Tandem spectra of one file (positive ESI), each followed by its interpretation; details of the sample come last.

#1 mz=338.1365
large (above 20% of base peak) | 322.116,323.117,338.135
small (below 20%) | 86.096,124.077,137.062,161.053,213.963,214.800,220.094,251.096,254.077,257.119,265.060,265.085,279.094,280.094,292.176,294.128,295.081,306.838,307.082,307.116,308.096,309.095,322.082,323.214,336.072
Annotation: Main product ions: 280.094 C15H15NNaO3+, 220.094 C10H15NNaO3+, 86.096 C5H12N+. Best ion formula, uncertain: C18H21NNaO4+. Retention time: 3.2 min.

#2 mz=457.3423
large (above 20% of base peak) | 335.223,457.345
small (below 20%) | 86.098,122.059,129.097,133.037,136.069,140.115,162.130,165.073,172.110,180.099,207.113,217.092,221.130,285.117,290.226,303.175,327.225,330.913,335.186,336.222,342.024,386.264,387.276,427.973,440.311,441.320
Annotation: Best ion formula, uncertain: C28H45N2O3+. A better scan would help confirm this. Retention time: 3.2 min.

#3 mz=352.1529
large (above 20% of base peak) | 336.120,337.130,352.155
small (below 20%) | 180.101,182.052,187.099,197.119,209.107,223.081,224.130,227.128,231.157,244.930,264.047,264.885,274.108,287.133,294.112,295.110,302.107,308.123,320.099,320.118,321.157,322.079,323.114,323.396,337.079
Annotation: Ion formula C21H22NO4+; adduct and structure open. A better scan would help confirm this. Retention time: 3.5 min.

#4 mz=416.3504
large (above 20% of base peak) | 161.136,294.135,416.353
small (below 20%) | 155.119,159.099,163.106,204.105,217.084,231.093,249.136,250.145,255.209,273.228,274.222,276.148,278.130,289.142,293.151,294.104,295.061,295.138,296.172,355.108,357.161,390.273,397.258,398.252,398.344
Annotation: Ion formula C27H46NO2+; adduct and structure open. A better scan would help confirm this. Some main peaks are unassigned, so the spectrum may be mixed. Retention time: 3.5 min.

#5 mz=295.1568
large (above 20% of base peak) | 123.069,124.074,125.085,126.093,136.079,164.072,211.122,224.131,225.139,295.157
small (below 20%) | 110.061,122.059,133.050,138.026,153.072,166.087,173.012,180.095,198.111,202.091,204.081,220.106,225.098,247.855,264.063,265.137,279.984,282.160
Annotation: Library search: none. Formula: undetermined. Retention time: 3.6 min.

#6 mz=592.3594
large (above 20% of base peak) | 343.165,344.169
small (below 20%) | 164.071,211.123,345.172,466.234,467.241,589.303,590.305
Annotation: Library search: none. Candidate ion formulas, none certain: C31H50N3O8+, score 0.26. Retention time: 3.7 min.

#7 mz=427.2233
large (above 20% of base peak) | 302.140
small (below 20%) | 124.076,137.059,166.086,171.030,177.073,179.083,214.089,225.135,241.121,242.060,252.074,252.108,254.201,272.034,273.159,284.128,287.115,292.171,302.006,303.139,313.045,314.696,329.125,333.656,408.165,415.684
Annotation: Fragments: 303.139 C21H19O2+, 302.140 C17H20NO4+, 166.086 C9H12NO2+, 124.076 C7H10NO+. Best ion formula, uncertain: C24H31N2O5+. Retention time: 3.9 min.

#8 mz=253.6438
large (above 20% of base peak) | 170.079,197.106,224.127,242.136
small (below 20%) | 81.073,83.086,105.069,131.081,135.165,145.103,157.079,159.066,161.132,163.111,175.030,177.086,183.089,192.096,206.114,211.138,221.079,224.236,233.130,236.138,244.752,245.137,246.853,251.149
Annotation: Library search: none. Formula: undetermined. Retention time: 3.9 min.

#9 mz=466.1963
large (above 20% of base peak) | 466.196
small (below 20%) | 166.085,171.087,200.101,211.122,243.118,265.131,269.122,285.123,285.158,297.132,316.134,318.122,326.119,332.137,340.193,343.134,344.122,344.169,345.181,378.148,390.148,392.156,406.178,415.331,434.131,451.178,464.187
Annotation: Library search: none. Formula: undetermined. By mass alone: 171.087 C6H11N4O2+. Retention time: 4.0 min.

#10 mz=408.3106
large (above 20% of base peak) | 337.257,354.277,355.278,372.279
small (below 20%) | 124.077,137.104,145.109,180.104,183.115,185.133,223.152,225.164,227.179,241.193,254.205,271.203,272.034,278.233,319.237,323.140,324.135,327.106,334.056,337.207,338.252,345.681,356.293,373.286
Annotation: C24H42NO4+; most likely C24H41NO4 as [M+H]+. No structure assigned. Some main peaks are unassigned, so the spectrum may be mixed. Retention time: 4.2 min.

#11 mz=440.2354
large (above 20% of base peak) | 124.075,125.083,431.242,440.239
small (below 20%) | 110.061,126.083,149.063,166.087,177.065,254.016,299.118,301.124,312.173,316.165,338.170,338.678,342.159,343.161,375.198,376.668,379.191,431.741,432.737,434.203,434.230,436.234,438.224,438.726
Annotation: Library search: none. Formula: undetermined. By mass alone: 110.061 C6H8NO+. Retention time: 4.2 min.

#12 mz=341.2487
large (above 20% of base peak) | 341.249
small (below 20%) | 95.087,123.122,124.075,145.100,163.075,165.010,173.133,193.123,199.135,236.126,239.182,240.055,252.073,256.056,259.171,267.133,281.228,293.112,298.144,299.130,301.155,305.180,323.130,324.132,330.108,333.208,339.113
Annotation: Best ion formula, uncertain: C23H33O2+. A better scan would help confirm this. Retention time: 4.2 min.

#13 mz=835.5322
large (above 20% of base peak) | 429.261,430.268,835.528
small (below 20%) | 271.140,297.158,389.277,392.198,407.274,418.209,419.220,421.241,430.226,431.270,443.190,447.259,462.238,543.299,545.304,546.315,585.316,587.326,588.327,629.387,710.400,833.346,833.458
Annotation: Best ion formula, uncertain: C48H76NaO10+. Retention time: 4.3 min.

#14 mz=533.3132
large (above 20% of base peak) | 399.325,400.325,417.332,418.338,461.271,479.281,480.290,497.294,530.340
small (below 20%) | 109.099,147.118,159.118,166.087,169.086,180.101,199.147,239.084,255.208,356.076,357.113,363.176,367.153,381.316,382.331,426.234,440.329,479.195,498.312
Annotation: Best ion formula, uncertain: C27H49O8S+. Some main peaks are unassigned, so the spectrum may be mixed. Retention time: 4.3 min.

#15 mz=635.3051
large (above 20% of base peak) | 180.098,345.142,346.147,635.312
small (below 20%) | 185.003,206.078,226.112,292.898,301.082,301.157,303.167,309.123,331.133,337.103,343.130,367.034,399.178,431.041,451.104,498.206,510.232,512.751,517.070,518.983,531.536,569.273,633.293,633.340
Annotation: C34H43N4O8+; most likely C34H42N4O8 as [M+H]+. No structure assigned. A better scan would help confirm this. Retention time: 4.5 min.

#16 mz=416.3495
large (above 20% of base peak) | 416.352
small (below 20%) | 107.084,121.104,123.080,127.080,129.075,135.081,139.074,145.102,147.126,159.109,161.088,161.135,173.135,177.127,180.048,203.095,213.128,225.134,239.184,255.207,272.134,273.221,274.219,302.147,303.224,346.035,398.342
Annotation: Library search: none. Formula: undetermined. By mass alone: 145.102 C11H13+, 135.081 C9H11O+, 123.080 C8H11O+. Retention time: 4.5 min.

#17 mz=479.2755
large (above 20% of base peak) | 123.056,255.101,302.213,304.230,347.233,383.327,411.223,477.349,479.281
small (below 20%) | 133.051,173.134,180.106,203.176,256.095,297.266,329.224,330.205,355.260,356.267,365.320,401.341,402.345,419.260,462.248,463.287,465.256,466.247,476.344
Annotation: Fragment formulas: 462.248 C25H36NO7+, 355.260 C19H35N2O4+, 347.233 C20H31N2O3+, 302.213 C19H28NO2+, 255.101 C16H15O3+, 123.056 C6H7N2O+. Best ion formula, uncertain: C25H39N2O7+. Retention time: 4.6 min.

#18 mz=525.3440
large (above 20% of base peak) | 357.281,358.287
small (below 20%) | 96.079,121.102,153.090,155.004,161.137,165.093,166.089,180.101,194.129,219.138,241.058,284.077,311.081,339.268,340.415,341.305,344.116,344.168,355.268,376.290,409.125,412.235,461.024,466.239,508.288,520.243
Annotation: Best ion formula, uncertain: C29H49O8+. A better scan would help confirm this. Retention time: 4.7 min.

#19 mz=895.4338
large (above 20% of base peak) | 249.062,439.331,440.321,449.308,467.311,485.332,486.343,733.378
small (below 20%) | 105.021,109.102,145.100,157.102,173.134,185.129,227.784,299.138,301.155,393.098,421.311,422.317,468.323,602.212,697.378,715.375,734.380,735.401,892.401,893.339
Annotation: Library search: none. Formula: undetermined. Mass differences fit C6H10O5 to 733.378. By mass alone: 109.102 C8H13+. Retention time: 4.8 min.

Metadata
Organism: Homo sapiens
Acquired on: impact
Study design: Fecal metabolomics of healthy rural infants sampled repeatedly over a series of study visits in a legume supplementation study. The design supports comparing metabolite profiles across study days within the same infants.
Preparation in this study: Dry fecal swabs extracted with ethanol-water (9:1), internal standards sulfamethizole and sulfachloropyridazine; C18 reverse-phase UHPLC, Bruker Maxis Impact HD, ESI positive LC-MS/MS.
Clinical group: healthy
Time: day 6
Material: feces
Method: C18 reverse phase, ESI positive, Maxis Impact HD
Extract: ethanol-water (9:1)
Data set: Malawi Legume Study
Tags: Stool, metabolomics
